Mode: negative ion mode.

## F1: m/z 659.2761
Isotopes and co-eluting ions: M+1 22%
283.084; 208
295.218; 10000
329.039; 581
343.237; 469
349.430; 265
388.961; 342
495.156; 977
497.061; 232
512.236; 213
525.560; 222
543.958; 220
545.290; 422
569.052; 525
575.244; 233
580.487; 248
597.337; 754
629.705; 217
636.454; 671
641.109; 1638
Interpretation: Candidate ion formulas, none certain: C40H39N2O7- (score 0.17, explains 46%). Observed at 27.0 min. CE 35.

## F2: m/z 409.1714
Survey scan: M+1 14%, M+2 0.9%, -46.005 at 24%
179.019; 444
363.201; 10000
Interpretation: The ion is C17H29O11-. This scan alone may not settle the call. Much of the strong signal is not assigned to this ion. Observed at 27.0 min. CE 35.

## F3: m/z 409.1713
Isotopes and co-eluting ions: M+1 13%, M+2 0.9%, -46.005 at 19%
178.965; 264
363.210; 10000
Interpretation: The ion is C17H29O11-. This scan alone may not settle the call. Much of the strong signal is not assigned to this ion. Observed at 27.1 min. CE 35.

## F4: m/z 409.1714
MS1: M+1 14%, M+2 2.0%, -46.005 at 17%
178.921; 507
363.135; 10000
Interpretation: The ion is C17H29O11-. This scan alone may not settle the call. Much of the strong signal is not assigned to this ion. Observed at 27.1 min. CE 35.

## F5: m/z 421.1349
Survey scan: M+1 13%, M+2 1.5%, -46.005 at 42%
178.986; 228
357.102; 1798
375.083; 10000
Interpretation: The ion is C17H25O12-. This scan alone may not settle the call. Much of the strong signal is not assigned to this ion. Observed at 27.2 min. CE 35.

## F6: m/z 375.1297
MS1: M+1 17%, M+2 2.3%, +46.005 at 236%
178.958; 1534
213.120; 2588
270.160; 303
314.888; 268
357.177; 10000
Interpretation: The ion is C16H23O10-. This scan alone may not settle the call. Much of the strong signal is not assigned to this ion. Observed at 27.2 min. CE 35.

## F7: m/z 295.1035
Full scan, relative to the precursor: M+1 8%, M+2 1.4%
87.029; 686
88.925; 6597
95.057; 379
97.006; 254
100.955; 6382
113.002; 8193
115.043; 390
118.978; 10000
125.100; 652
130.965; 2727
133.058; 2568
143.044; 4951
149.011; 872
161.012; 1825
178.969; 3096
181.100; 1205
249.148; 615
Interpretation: The ion is C11H19O9-. This scan alone may not settle the call. Much of the strong signal is not assigned to this ion. Observed at 27.3 min. CE 35.

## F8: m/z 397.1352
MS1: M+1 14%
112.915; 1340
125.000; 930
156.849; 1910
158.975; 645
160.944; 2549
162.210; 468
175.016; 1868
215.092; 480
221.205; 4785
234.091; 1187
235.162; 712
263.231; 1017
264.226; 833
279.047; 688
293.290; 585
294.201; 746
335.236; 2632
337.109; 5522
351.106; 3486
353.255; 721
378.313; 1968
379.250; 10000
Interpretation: The ion is C15H25O12-. This scan alone may not settle the call. Much of the strong signal is not assigned to this ion. Observed at 27.4 min. CE 35.

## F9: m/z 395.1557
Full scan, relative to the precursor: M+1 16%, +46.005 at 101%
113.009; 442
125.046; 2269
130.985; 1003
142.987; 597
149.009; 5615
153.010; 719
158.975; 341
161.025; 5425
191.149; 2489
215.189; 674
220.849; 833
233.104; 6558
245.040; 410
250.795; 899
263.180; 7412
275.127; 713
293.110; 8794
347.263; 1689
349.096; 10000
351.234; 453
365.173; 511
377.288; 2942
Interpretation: Ion formula probably C16H27O11-. Observed at 27.4 min. CE 35.

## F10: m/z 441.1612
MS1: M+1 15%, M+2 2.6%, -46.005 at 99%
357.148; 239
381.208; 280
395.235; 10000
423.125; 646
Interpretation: Ion formula probably C17H29O13-. This scan alone may not settle the call. Much of the strong signal is not assigned to this ion. Observed at 27.4 min. CE 35.

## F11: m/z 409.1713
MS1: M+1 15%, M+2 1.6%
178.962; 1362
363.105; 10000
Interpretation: The ion is C17H29O11-. This scan alone may not settle the call. Much of the strong signal is not assigned to this ion. Observed at 27.6 min. CE 35.

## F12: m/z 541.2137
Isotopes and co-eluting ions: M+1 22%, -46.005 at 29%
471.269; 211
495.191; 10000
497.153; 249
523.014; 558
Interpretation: Candidate ion formulas, none certain: C30H32F3N2O2S- (score 0.41, explains 77%). Observed at 27.7 min. CE 35.

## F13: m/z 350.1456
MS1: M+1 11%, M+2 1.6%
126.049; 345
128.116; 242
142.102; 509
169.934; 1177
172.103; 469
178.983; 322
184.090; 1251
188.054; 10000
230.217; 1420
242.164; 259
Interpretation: Ion formula probably C14H24NO9-. This scan alone may not settle the call. Much of the strong signal is not assigned to this ion. Observed at 27.8 min. CE 35.

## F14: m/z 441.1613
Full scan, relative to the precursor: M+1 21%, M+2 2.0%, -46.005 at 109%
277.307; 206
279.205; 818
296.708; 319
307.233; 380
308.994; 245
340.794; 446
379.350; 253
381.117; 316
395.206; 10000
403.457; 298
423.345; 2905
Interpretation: Ion formula probably C17H29O13-. This scan alone may not settle the call. Much of the strong signal is not assigned to this ion. Observed at 27.8 min. CE 35.

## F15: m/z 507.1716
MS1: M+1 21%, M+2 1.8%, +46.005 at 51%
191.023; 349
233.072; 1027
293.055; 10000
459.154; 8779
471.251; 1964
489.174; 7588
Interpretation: The ion is C21H31O14-. This scan alone may not settle the call. Much of the strong signal is not assigned to this ion. Observed at 27.8 min. CE 35.

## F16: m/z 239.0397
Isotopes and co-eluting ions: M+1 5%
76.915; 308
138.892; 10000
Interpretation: Reads as inorganic or metal-containing ion. Confidence 0.65. Observed at 27.9 min. CE 35.

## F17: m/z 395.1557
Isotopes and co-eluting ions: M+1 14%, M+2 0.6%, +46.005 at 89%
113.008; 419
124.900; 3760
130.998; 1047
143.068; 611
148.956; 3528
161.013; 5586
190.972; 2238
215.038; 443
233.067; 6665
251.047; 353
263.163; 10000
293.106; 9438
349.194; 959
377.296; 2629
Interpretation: Ion formula probably C16H27O11-. Another ion of the same compound would help confirm this. Much of the strong signal is not assigned to this ion. Observed at 27.9 min. CE 35.

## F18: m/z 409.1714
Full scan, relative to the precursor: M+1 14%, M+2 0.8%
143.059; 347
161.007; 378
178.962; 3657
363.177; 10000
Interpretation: The ion is C17H29O11-. This scan alone may not settle the call. Much of the strong signal is not assigned to this ion. Observed at 28.0 min. CE 35.

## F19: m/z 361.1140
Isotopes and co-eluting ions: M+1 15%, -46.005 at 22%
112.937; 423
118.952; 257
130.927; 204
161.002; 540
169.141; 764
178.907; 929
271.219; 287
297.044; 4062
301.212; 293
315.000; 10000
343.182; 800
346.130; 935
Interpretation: Ion formula probably C15H21O10-. This scan alone may not settle the call. Much of the strong signal is not assigned to this ion. Observed at 28.1 min. CE 35.

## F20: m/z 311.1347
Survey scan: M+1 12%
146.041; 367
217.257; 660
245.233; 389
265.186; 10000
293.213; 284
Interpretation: Ion formula probably C12H23O9-. This scan alone may not settle the call. Much of the strong signal is not assigned to this ion. Observed at 28.4 min. CE 35.

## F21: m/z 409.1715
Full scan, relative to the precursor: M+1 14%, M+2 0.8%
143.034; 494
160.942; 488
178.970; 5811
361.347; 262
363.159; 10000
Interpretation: Ion formula probably C17H29O11-. Much of the strong signal is not assigned to this ion. Observed at 28.4 min. CE 35.

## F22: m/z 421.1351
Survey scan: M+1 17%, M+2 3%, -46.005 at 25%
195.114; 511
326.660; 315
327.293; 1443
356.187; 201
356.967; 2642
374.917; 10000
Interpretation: The ion is C17H25O12-. This scan alone may not settle the call. Much of the strong signal is not assigned to this ion. Observed at 28.6 min. CE 35.

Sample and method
Listed for the study as a whole: Petroselinum crispum, blank sample
MS platform: LTQ-FT (Thermo Fisher Scientific)
Sample: organism: Petroselinum crispum; tissue: shoot; treatment: greenhouse grown, 34S labeled
Dataset: LC-MS analysis of parsley
Accession: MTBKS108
